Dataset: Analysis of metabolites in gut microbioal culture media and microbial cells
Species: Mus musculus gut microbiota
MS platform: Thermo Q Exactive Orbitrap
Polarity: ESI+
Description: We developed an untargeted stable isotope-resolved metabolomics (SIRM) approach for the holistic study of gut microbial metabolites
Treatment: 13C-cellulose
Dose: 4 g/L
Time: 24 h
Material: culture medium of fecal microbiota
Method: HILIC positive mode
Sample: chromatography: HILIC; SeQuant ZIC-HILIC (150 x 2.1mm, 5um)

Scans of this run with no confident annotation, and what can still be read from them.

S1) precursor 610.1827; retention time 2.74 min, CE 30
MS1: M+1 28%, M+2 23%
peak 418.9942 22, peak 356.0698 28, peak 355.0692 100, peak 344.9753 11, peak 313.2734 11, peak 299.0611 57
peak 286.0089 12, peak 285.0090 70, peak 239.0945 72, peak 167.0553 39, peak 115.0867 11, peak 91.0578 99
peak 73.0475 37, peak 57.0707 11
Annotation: Likely siloxane background ion.

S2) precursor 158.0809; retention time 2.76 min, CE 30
peak 158.0810 23 "C7H12NO3+ precursor", peak 156.1382 46, peak 156.1017 7, peak 141.0003 13, peak 125.0710 20, peak 116.0707 7 "C5H10NO2+ (C2H2O lost)"
peak 115.0867 53, peak 113.1075 18, peak 112.0759 16 "C6H10NO+ (CH2O2 lost)", peak 95.0495 8 "C6H7O+ (CH5NO2 lost)", peak 83.0497 9 "C5H7O+ (C2H5NO2 lost)", peak 72.0815 20 "C4H10N+ (C3H2O3 lost)"
peak 70.0658 15 "C4H8N+ (C3H4O3 lost)", peak 58.0660 100 "C3H8N+"
Annotation: Likely formula C7H11NO3 ([M+H]+, ion C7H12NO3+). The spectrum may be mixed.

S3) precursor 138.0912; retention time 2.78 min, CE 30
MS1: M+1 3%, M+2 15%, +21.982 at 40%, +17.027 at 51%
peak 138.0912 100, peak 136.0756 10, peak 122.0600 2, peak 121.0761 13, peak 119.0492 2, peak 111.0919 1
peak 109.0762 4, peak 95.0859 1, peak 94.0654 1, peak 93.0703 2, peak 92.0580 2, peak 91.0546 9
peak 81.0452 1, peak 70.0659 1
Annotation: Likely formula C8H11NO ([M+H]+, ion C8H12NO+).

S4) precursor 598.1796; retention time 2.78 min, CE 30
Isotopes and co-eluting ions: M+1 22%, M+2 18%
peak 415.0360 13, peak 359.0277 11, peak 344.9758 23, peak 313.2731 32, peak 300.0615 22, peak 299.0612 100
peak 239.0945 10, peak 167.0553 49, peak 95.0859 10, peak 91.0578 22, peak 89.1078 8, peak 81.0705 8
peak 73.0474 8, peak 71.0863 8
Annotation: Likely siloxane background ion.

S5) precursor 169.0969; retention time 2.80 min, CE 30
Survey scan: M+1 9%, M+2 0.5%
peak 169.0969 100 "C8H13N2O2+ precursor", peak 167.0926 4, peak 152.0705 4 "C8H10NO2+ (NH3 lost)", peak 151.0865 3 "C8H11N2O+ (H2O lost)", peak 141.1384 4, peak 141.1020 4 "C7H13N2O+ (CO lost)"
peak 139.0977 2, peak 124.1120 2, peak 123.0791 4, peak 122.0713 3, peak 121.0841 2, peak 98.0604 5 "C5H8NO+ (C3H5NO lost)"
peak 81.0453 1 "C4H5N2+ (C4H8O2 lost)", peak 70.0658 28 "C4H8N+ (C4H5NO2 lost)"
Annotation: Tentatively Cyclo(-Ala-Pro), CC1N=C(O)C2CCCN2C1=O (C8H12N2O2, [M+H]+).
Candidates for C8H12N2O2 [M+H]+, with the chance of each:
- Cyclo(-Ala-Pro), CC1N=C(O)C2CCCN2C1=O 0.68
- other 0.32

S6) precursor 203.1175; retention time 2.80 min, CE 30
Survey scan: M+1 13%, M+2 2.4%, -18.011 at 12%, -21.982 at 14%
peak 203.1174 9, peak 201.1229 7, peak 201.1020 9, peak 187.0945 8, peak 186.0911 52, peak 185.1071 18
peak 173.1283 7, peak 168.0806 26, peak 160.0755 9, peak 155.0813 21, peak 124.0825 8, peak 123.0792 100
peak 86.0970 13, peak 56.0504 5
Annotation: Ion formula C12H15N2O+; adduct and structure open. This ion alone may not settle the call.

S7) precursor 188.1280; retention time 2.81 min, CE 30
peak 188.1276 28 "C9H18NO3+ precursor", peak 186.0900 43, peak 170.0633 68, peak 144.1017 30 "C7H14NO2+ (C2H4O lost)", peak 142.1225 40 "C8H16NO+ (CH2O2 lost)", peak 139.0864 46
peak 130.0862 50 "C6H12NO2+ (C3H6O lost)", peak 123.0791 50, peak 109.0524 37 "C6H7NO+•", peak 86.0969 29 "C5H12N+", peak 84.0813 24 "C5H10N+", peak 72.0815 48 "C4H10N+"
peak 70.0658 100 "C4H8N+", peak 58.0660 84 "C3H8N+"
Annotation: Likely formula C9H17NO3 ([M+H]+, ion C9H18NO3+). The spectrum may be mixed.

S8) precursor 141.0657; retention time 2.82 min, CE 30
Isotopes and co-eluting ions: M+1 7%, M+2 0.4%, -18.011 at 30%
peak 141.0657 30 "C6H9N2O2+ precursor", peak 124.0587 7, peak 123.0553 100 "C6H7N2O+ (H2O lost)", peak 95.0608 7 "C5H7N2+ (CH2O2 lost)", peak 81.0453 13 "C4H5N2+ (C2H4O2 lost)"
Annotation: Tentatively imidazole propionate, O=C(O)CCc1c[nH]cn1 (C6H8N2O2, [M+H]+). Likely class: Azoles.
Candidates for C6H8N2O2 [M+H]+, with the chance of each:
- imidazole propionate, O=C(O)CCc1c[nH]cn1 0.53
- 2-(1,2-dihydropyrazin-2-yl)acetic acid, O=C(O)CC1C=NC=CN1 0.05
- other 0.42

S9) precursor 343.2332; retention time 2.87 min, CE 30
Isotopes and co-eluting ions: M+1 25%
peak 327.0125 5, peak 310.0097 5, peak 240.2318 14 "C15H30NO+", peak 228.1703 11 "C11H22N3O2+", peak 215.1387 10 "C10H19N2O3+", peak 183.1490 7 "C10H19N2O+"
peak 130.1055 6, peak 129.1022 100 "C6H13N2O+", peak 116.0707 15 "C5H10NO2+", peak 89.1078 29 "C4H13N2+", peak 84.0813 15 "C5H10N+", peak 72.0815 25 "C4H10N+"
peak 70.0658 8 "C4H8N+", peak 60.0452 4 "C2H6NO+"
Annotation: [M+H]+ of C16H30N4O4; a weak lead is Lys-Val-Pro, CC(C)C(NC(=O)C(N)CCCCN)C(=O)N1CCCC1C(=O)O or something close to it. Likely class: Carboxylic acids and derivatives.
Candidates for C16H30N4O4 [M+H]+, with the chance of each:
- Lys-Val-Pro, CC(C)C(NC(=O)C(N)CCCCN)C(=O)N1CCCC1C(=O)O 0.36
- other 0.64

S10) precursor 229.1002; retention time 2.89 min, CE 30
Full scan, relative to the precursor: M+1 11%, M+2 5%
peak 229.0993 7 "C10H17N2O2S+ precursor", peak 212.1115 2, peak 211.1074 14, peak 184.1077 2, peak 183.1122 1, peak 183.0914 1
peak 182.1004 11, peak 181.0969 100 "C9H13N2O2+ (CH4S lost)", peak 169.0970 4, peak 153.1020 2, peak 141.1021 6 "C7H13N2O+ (C3H4OS lost)", peak 125.0710 4
peak 70.0658 2
Annotation: [M+H]+ of C10H16N2O2S; a weak lead is cyclo(methionylpropyl), CSCCC1NC(=O)C2CCCN2C1=O or something close to it.
Candidates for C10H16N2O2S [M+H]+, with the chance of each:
- cyclo(methionylpropyl), CSCCC1NC(=O)C2CCCN2C1=O 0.57
- other 0.43

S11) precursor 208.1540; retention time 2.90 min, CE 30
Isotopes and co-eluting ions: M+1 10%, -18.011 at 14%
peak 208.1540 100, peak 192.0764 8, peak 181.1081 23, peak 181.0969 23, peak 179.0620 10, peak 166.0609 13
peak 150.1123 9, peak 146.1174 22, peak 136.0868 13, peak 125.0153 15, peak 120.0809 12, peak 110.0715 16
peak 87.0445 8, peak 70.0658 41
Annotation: Likely formula C9H21NO4 ([M+H]+, ion C9H22NO4+).

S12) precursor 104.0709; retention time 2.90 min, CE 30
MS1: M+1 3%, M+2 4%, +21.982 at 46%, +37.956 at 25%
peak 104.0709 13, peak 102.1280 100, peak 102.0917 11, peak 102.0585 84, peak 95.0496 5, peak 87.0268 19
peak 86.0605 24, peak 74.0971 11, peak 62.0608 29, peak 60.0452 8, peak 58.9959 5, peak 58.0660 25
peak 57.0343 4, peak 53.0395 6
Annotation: Likely formula C4H9NO2 ([M+H]+, ion C4H10NO2+). Much of the strong signal is not assigned to this ion.

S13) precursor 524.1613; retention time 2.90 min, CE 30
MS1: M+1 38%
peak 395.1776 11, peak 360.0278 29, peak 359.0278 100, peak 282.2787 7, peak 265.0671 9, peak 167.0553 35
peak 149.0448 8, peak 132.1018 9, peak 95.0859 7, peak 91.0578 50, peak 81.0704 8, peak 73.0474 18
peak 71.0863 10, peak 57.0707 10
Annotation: Likely siloxane background ion.

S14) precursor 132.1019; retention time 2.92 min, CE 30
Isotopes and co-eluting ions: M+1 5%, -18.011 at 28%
peak 132.1018 7 "C6H14NO2+ precursor", peak 88.0762 1, peak 87.1003 6, peak 86.0969 100 "C5H12N+ (CH2O2 lost)", peak 72.0815 3
Annotation: [M+H]+ of C6H13NO2; a weak lead is Leucine, CC(C)CC(N)C(=O)O or something close to it.
Candidates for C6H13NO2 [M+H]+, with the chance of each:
- Leucine, CC(C)CC(N)C(=O)O 0.27
- Isoleucine, CCC(C)C(N)C(=O)O 0.09
- other 0.64

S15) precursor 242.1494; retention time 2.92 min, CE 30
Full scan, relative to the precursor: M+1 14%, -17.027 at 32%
peak 240.0959 30, peak 226.1266 10, peak 225.1230 76 "C11H17N2O3+ (NH3 lost)", peak 223.0889 11, peak 222.0855 23, peak 210.0572 11
peak 209.0539 29, peak 198.1317 11, peak 197.1282 100 "C10H17N2O2+ (CH3NO lost)", peak 181.0590 23, peak 129.0659 12 "C5H9N2O2+", peak 127.0123 27
peak 86.0969 66 "C5H12N+", peak 84.0449 18 "C4H6NO+"
Annotation: [M+H]+ of C11H19N3O3; a weak lead is CC(C)CC1NC(=O)C(CCC(N)=O)NC1=O or something close to it. Likely class: Carboxylic acids and derivatives.
Candidates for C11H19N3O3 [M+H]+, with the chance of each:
- CC(C)CC1NC(=O)C(CCC(N)=O)NC1=O 0.34
- other 0.66

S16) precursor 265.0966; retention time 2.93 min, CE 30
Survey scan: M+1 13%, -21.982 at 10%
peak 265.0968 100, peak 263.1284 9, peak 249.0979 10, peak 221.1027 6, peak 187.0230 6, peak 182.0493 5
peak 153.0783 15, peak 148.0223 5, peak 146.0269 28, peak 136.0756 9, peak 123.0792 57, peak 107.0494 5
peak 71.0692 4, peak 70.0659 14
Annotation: Ranked ion formulas (unconfirmed): C8H17N4O4S+, score 0.68. Top candidate: [M+H]+ of C8H16N4O4S. Under C8H17N4O4S+: main product ions: 182.0493 C5H12NO4S+, 153.0783 C6H9N4O+, 146.0269 C5H8NO2S+, 70.0659 C4H8N+.

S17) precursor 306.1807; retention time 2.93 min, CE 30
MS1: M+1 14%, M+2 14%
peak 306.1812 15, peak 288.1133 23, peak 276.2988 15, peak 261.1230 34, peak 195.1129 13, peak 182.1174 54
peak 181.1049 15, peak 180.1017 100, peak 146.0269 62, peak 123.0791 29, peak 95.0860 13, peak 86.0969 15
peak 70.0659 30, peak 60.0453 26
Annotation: Mass differences fit C2H7N to 261.1230. Fragments with one fitting formula: 95.0860 C7H11+, 86.0969 C5H12N+, 70.0659 C4H8N+, 60.0453 C2H6NO+.

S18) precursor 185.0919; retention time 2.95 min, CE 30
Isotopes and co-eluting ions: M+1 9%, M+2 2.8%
peak 185.0919 100 "C8H13N2O3+ precursor", peak 183.1125 3, peak 183.0916 74, peak 167.0813 10 "C8H11N2O2+ (H2O lost)", peak 157.0970 27 "C7H13N2O2+ (CO lost)", peak 149.0709 3
peak 139.0865 13 "C7H11N2O+ (CH2O2 lost)", peak 137.0708 4 "C7H9N2O+ (CH4O2 lost)", peak 126.0550 4 "C6H8NO2+ (C2H5NO lost)", peak 125.0710 4 "C6H9N2O+ (C2H4O2 lost)", peak 86.0969 4 "C5H12N+ (C3HNO3 lost)", peak 84.0813 3 "C5H10N+"
peak 70.0659 58 "C4H8N+", peak 60.0452 12 "C2H6NO+"
Annotation: Likely formula C8H12N2O3 ([M+H]+, ion C8H13N2O3+).
Candidates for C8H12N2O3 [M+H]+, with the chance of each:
- O=C1NC(CO)C(=O)N2CCCC12 0.32
- O=C1C(CO)NC(=O)N2CCCC12 0.07
- other 0.61

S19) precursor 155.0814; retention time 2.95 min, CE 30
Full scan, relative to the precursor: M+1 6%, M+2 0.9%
peak 155.0813 100 "C7H11N2O2+ precursor", peak 153.1022 3, peak 137.0709 4 "C7H9N2O+ (H2O lost)", peak 136.0756 3, peak 127.1230 8, peak 127.0865 9 "C6H11N2O+ (CO lost)"
peak 125.0709 3 "C6H9N2O+ (CH2O lost)", peak 115.0867 4, peak 99.0920 2 "C5H11N2+ (C2O2 lost)", peak 98.0604 3 "C5H8NO+ (C2H3NO lost)", peak 95.0608 5 "C5H7N2+ (C2H4O2 lost)", peak 85.0766 2 "C4H9N2+ (C3H2O2 lost)"
peak 70.0658 8 "C4H8N+ (C3H3NO2 lost)", peak 58.0660 27 "C3H8N+ (C4H3NO2 lost)"
Annotation: Likely formula C7H10N2O2 ([M+H]+, ion C7H11N2O2+).
Candidates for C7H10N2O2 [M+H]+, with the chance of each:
- Cyclo-prolylglycine, O=C1NCC(=O)N2CCCC12 0.20
- other 0.80

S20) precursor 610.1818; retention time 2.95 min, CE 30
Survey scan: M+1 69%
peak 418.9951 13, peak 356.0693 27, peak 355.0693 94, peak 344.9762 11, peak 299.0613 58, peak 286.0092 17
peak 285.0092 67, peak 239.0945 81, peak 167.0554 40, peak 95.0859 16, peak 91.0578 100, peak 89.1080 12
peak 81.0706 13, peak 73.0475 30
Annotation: Likely siloxane background ion.

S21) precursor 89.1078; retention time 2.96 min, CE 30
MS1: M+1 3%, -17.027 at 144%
peak 87.0639 2, peak 73.0848 5, peak 72.0815 100 "C4H10N+ (NH3 lost)", peak 70.0659 3
Annotation: Likely formula C4H12N2 ([M+H]+, ion C4H13N2+). Likely class: Organonitrogen compounds.
Candidates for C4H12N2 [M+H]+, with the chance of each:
- Putrescine, NCCCCN 0.11
- 1,1-Dimethylethylenediamine, CN(C)CCN 0.05
- N-Ethylethylenediamine, CCNCCN 0.03
- other 0.81

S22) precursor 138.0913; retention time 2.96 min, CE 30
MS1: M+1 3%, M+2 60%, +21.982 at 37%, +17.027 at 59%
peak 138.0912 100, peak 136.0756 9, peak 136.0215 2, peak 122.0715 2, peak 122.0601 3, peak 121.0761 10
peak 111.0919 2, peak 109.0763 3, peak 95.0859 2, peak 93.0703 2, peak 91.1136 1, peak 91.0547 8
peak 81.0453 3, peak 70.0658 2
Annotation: Likely formula C8H11NO ([M+H]+, ion C8H12NO+).

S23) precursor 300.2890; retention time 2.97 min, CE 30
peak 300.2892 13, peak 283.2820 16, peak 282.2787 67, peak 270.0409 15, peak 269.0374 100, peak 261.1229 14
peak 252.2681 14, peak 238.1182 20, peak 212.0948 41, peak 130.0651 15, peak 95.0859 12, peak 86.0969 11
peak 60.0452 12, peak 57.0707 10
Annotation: Likely formula C18H37NO2 ([M+H]+, ion C18H38NO2+). Much of the strong signal is not assigned to this ion. The spectrum may be mixed.

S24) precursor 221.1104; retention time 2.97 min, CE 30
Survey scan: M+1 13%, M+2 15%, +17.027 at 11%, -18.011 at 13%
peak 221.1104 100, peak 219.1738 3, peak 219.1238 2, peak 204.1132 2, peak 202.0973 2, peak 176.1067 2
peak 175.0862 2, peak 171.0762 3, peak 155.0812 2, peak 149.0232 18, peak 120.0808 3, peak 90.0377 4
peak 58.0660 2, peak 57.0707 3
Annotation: Ion formula C12H17N2S+; adduct and structure open. This scan alone may not settle the call.

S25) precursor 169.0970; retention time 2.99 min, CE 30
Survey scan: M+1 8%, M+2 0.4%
peak 169.0970 100 "C8H13N2O2+ precursor", peak 167.1540 1, peak 167.0926 13, peak 152.0705 13 "C8H10NO2+ (NH3 lost)", peak 151.0866 3 "C8H11N2O+ (H2O lost)", peak 141.1385 4
peak 141.1021 4 "C7H13N2O+ (CO lost)", peak 139.0977 5, peak 123.0791 4, peak 122.0713 5, peak 121.0842 3, peak 98.0604 5 "C5H8NO+ (C3H5NO lost)"
peak 81.0453 2 "C4H5N2+ (C4H8O2 lost)", peak 70.0659 28 "C4H8N+ (C4H5NO2 lost)"
Annotation: Likely formula C8H12N2O2 ([M+H]+, ion C8H13N2O2+).
Candidates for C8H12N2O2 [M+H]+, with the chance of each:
- Cyclo(-Ala-Pro), CC1N=C(O)C2CCCN2C1=O 0.18
- N-prop-2-enoylpyrrolidine-2-carboxamide, C=CC(=O)NC(=O)C1CCCN1 0.17
- other 0.65

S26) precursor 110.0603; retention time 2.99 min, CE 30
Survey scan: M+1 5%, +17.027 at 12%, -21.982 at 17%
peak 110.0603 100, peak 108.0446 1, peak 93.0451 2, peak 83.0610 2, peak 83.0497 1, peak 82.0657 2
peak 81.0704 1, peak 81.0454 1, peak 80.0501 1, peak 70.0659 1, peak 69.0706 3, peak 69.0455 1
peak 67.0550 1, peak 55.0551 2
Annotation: Likely formula C6H7NO ([M+H]+, ion C6H8NO+).

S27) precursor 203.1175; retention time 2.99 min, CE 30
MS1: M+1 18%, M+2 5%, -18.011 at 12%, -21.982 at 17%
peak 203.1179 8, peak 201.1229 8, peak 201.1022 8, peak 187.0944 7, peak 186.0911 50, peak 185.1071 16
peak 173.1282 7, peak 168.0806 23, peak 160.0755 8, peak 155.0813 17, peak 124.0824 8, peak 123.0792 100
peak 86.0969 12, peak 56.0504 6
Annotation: Best ion formula, uncertain: C12H15N2O+. This ion alone may not settle the call.

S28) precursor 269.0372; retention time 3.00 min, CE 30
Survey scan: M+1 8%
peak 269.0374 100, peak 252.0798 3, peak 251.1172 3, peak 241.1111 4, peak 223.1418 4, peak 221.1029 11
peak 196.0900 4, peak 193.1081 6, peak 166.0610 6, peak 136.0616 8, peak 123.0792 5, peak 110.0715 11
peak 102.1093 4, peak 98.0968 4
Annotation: No confident match or formula.

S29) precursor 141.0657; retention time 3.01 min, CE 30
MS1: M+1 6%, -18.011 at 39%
peak 141.0657 30 "C6H9N2O2+ precursor", peak 139.1228 2, peak 139.0864 1, peak 124.0586 7, peak 123.0553 100 "C6H7N2O+ (H2O lost)", peak 122.0714 2
peak 122.0602 2, peak 95.0608 6 "C5H7N2+ (CH2O2 lost)", peak 81.0453 14 "C4H5N2+ (C2H4O2 lost)"
Annotation: Tentatively imidazole propionate, O=C(O)CCc1c[nH]cn1 (C6H8N2O2, [M+H]+). Likely class: Azoles.
Candidates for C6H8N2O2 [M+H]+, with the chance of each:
- imidazole propionate, O=C(O)CCc1c[nH]cn1 0.53
- 2-(1,2-dihydropyrazin-2-yl)acetic acid, O=C(O)CC1C=NC=CN1 0.05
- other 0.42
